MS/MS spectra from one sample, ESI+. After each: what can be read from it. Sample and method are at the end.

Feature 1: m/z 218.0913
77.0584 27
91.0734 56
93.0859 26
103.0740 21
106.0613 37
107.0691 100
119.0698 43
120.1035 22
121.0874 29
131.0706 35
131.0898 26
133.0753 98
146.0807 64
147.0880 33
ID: Fragments with one fitting formula: 146.0807 C6H12NO3+, 77.0584 C3H9O2+. Elutes at 0.7 min.

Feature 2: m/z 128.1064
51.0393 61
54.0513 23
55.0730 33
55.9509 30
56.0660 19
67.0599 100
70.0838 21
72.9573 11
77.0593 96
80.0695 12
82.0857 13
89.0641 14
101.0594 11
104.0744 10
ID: Tentative composition C7H14NO+. Some main peaks are unassigned, so the spectrum may be mixed. Elutes at 0.7 min.

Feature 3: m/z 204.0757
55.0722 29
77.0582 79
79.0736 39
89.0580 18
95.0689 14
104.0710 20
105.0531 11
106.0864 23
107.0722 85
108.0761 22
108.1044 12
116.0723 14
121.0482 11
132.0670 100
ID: Fragments with one fitting formula: 77.0582 C3H9O2+. Tentative formulas, best first: C10H10N3O2+ (score 0.74, explains 51%). Top candidate: [M+H]+ of C10H9N3O2. Elutes at 0.7 min.

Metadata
Organism listed for the study: Marine sponges, algae and tunicates
Study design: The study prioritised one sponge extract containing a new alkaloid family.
Material: marine sponge n-BuOH extract
Extract: n-BuOH partition of EtOH extract
Method: UPLC-QTOF MS/MS, Agilent 6545
Data set: Marine Specimens Lab
Accession: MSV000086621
